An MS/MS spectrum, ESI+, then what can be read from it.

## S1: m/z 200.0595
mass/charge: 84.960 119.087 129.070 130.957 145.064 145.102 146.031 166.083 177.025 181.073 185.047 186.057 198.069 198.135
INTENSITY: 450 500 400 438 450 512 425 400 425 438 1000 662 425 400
Formula: undetermined. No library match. Observed at 0.7 min.

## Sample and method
Sample origin: Citrus sinensis
Instrument: maXis 4G
Preparation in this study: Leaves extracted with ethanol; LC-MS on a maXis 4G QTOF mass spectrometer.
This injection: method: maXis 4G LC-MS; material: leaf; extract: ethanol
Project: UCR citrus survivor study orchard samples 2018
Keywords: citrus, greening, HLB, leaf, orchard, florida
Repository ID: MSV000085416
